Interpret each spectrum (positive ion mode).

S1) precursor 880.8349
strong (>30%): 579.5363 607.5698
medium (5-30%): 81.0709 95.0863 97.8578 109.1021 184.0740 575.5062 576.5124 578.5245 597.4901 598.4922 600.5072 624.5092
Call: Composition C55H110NO6+; not identified further. The spectrum may be mixed. It comes off at 7.0 min. Collision energy 25.

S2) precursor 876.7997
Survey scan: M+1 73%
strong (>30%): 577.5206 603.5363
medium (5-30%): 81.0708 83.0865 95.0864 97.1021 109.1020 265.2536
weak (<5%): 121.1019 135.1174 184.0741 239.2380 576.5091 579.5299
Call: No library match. Formula: undetermined. Fragments with one fitting formula: 109.1020 C8H13+, 97.1021 C7H13+, 95.0864 C7H11+, 83.0865 C6H11+, 81.0708 C6H9+. It comes off at 8.8 min. Collision energy 25.

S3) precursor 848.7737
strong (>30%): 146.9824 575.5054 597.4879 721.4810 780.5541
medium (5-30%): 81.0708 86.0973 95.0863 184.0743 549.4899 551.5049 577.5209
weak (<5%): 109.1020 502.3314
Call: Composition C53H102NO6+; not identified further. Much of the strong signal is not assigned to this ion. The spectrum may be mixed. It comes off at 9.3 min. Collision energy 25.

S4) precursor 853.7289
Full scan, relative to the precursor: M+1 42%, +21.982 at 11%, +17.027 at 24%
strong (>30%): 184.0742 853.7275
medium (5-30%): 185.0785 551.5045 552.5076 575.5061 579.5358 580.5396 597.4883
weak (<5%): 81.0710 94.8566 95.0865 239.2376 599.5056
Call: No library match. Formula: undetermined. Fragments with one fitting formula: 95.0865 C7H11+, 81.0710 C6H9+. It comes off at 6.8 min. Collision energy 25.

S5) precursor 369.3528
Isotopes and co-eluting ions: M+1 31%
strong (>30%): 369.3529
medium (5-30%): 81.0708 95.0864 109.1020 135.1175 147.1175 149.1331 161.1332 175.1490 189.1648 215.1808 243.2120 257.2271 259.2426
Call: [M+H-H2O]+ of C27H46O; a weak lead is Cholesterol, CC(C)CCCC(C)C1CCC2C3CC=C4CC(O)CCC4(C)C3CCC12C or something close to it. Likely class: Steroids and steroid derivatives. Confidence 0.61. It comes off at 8.8 min. Collision energy 25.
Candidates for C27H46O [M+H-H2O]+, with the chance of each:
- Cholesterol, CC(C)CCCC(C)C1CCC2C3CC=C4CC(O)CCC4(C)C3CCC12C (0.31)
- other (0.69)
Assigned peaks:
- m/z 369.3529 precursor
- m/z 243.2120 C18H27+
- m/z 215.1808 C16H23+
- m/z 189.1648 C14H21+
- m/z 175.1490 C13H19+
- m/z 161.1332 C12H17+
- m/z 149.1331 C11H17+
- m/z 147.1175 C11H15+
- m/z 135.1175 C10H15+
- m/z 109.1020 C8H13+
- m/z 95.0864 C7H11+
- m/z 81.0708 C6H9+

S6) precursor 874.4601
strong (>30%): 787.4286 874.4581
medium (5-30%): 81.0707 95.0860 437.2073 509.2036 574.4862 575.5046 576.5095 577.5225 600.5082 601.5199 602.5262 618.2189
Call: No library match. Formula: undetermined. Fragments with one fitting formula: 95.0860 C7H11+, 81.0707 C6H9+. The spectrum may be mixed. It comes off at 7.8 min. Collision energy 25.

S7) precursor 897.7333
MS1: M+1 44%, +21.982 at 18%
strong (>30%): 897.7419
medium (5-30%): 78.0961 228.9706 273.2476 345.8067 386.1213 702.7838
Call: Tentative composition C55H102KO6+. This ion alone may not settle the call. It comes off at 6.8 min. Collision energy 25.

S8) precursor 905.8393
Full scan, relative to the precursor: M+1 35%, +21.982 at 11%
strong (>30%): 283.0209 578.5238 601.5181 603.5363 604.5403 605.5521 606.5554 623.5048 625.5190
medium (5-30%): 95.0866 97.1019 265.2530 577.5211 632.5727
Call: Composition C57H110NO6+; not identified further. What was isolated is the M+1 isotope of that ion. It comes off at 7.0 min. Collision energy 25.

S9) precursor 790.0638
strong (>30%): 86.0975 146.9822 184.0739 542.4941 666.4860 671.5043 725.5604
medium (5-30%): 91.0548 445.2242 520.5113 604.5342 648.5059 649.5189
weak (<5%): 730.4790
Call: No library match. Formula: undetermined. Fragments with one fitting formula: 91.0548 C7H7+, 86.0975 C5H12N+. The spectrum may be mixed. It comes off at 8.8 min. Collision energy 25.

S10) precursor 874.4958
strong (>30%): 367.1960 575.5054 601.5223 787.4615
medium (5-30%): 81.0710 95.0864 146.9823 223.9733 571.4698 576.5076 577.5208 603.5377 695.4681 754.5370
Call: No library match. Formula: undetermined. Fragments with one fitting formula: 95.0864 C7H11+, 81.0710 C6H9+. The spectrum may be mixed. It comes off at 8.9 min. Collision energy 25.

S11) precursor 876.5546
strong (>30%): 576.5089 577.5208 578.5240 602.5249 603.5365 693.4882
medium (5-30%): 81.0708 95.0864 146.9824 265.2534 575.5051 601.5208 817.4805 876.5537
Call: Likely the lipid PC 42:10 (C50H80NO8P, [M+Na]+). A better scan would help confirm this. Confidence 0.87. The spectrum may be mixed. It comes off at 7.6 min. Collision energy 25.
Assigned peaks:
- m/z 876.5537 precursor
- m/z 693.4882 C38H71NaO7P+
- m/z 603.5365 C37H72NaO4+
- m/z 601.5208 C37H70NaO4+
- m/z 577.5208 C35H70NaO4+
- m/z 575.5051 C35H68NaO4+
- m/z 146.9824 C2H5NaO4P+
- m/z 95.0864 C7H11+
- m/z 81.0708 C6H9+

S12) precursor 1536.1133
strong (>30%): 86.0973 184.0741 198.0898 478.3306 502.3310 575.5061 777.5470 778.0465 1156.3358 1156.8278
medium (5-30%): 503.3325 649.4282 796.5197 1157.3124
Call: Tentatively the lipid PE 38:4 (C43H78NO8P, [2M+H]+). This ion alone may not settle the call. Confidence 0.54. It comes off at 9.3 min. Collision energy 25.
Assigned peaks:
- m/z 1156.8278 C67H115NO12P+
- m/z 198.0898 C6H17NO4P+
- m/z 184.0741 C5H15NO4P+
- m/z 86.0973 C5H12N+

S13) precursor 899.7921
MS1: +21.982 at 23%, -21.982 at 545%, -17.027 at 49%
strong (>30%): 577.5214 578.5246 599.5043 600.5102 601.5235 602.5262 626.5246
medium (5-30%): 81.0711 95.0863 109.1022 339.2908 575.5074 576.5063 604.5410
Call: Composition C57H104NO6+; not identified further. What was isolated is the M+1 isotope of that ion. It comes off at 7.1 min. Collision energy 25.

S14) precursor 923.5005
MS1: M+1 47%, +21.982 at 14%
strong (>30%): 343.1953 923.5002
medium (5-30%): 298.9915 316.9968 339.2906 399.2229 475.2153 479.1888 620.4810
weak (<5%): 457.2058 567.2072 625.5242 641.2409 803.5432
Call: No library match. Formula: undetermined. It comes off at 8.0 min. Collision energy 25.

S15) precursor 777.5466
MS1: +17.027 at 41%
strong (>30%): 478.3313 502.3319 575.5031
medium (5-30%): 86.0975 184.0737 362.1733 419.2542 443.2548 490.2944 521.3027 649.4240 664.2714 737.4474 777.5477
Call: Likely multiply charged ion. This ion alone may not settle the call. Confidence 0.90. It comes off at 9.3 min. Collision energy 25.

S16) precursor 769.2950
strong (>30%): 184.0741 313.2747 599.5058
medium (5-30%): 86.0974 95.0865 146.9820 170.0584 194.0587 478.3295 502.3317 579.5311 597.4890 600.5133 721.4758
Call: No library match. Formula: undetermined. Fragments with one fitting formula: 95.0865 C7H11+, 86.0974 C5H12N+. The spectrum may be mixed. It comes off at 9.2 min. Collision energy 25.

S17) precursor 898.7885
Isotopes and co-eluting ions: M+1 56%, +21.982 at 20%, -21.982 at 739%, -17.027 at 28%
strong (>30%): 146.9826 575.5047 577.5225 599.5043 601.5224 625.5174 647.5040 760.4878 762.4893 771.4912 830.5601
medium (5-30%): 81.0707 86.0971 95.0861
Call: Composition C57H104NO6+; not identified further. It comes off at 9.6 min. Collision energy 25.

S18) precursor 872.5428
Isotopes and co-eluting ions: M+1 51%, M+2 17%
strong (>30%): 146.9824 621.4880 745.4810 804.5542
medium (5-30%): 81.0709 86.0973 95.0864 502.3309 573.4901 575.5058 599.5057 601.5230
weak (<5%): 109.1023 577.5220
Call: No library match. Formula: undetermined. Fragments with one fitting formula: 95.0864 C7H11+, 86.0973 C5H12N+, 81.0709 C6H9+. It comes off at 8.4 min. Collision energy 25.

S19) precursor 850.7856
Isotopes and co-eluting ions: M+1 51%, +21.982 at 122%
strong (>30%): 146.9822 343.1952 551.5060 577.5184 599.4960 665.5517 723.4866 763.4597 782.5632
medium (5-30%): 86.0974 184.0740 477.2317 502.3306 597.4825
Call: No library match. Formula: undetermined. Fragments with one fitting formula: 86.0974 C5H12N+. It comes off at 9.3 min. Collision energy 25.

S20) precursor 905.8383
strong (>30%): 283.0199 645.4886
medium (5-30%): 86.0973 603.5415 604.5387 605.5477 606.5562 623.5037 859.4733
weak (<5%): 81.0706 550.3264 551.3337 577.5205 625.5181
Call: Composition C57H110NO6+; not identified further. What was isolated is the M+1 isotope of that ion. The spectrum may be mixed. It comes off at 7.6 min. Collision energy 25.

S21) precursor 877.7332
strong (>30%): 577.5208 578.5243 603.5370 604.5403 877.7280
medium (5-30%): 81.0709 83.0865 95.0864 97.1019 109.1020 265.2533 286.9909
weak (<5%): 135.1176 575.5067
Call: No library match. Formula: undetermined. Fragments with one fitting formula: 109.1020 C8H13+, 97.1019 C7H13+, 95.0864 C7H11+, 83.0865 C6H11+, 81.0709 C6H9+. The spectrum may be mixed. It comes off at 7.0 min. Collision energy 25.

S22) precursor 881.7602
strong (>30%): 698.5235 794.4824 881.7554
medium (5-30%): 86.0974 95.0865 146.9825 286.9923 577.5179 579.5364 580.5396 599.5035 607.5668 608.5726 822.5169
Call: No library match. Formula: undetermined. Fragments with one fitting formula: 95.0865 C7H11+, 86.0974 C5H12N+. The spectrum may be mixed. It comes off at 8.9 min. Collision energy 25.

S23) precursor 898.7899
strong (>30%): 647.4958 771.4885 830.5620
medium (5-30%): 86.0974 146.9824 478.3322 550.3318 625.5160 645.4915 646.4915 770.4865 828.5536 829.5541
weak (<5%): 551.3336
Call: Tentative composition C55H105NNaO6+. This ion alone may not settle the call. Much of the strong signal is not assigned to this ion. The spectrum may be mixed. It comes off at 8.7 min. Collision energy 25.

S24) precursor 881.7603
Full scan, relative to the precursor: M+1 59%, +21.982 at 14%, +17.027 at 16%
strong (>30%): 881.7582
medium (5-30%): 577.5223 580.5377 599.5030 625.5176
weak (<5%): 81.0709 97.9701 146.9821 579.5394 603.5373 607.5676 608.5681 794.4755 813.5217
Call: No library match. Formula: undetermined. Fragments with one fitting formula: 81.0709 C6H9+. It comes off at 9.8 min. Collision energy 25.

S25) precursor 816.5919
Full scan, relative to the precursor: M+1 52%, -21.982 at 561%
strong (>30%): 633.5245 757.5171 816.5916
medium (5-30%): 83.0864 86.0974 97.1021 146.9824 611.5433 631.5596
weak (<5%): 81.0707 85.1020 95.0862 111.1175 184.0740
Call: Composition C46H84NNaO7P+; not identified further. It comes off at 9.8 min. Collision energy 25.

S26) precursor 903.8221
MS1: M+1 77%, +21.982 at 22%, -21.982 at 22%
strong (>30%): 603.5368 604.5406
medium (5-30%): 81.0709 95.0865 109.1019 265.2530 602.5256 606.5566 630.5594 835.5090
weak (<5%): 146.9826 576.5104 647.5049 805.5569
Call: Composition C57H108NO6+; not identified further. What was isolated is the M+1 isotope of that ion. It comes off at 9.1 min. Collision energy 25.

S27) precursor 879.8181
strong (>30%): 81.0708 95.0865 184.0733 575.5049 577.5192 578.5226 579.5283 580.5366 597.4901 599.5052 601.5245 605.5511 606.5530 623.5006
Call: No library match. Formula: undetermined. Fragments with one fitting formula: 95.0865 C7H11+, 81.0708 C6H9+. The spectrum may be mixed. It comes off at 7.4 min. Collision energy 25.

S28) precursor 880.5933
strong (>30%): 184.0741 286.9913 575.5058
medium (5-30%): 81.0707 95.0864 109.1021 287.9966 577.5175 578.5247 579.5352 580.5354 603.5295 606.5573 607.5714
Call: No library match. Formula: undetermined. Fragments with one fitting formula: 109.1021 C8H13+, 95.0864 C7H11+, 81.0707 C6H9+. The spectrum may be mixed. It comes off at 8.1 min. Collision energy 25.

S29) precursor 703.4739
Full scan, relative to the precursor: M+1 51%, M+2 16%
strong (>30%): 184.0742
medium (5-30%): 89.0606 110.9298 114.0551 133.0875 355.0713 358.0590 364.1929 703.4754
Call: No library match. Formula: undetermined. Fragments with one fitting formula: 133.0875 C6H13O3+, 89.0606 C4H9O2+. It comes off at 10.0 min. Collision energy 25.

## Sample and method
Sample origin: Mus musculus
Acquired on: Thermo Q Exactive Plus Orbitrap
Study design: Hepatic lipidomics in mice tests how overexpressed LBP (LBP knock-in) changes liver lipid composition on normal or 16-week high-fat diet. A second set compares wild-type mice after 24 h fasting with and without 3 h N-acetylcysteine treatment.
Material: liver
Treatment: normal diet
Method: positive mode, reversed phase C18
Genotype: wild type
Time: 16 weeks
Study: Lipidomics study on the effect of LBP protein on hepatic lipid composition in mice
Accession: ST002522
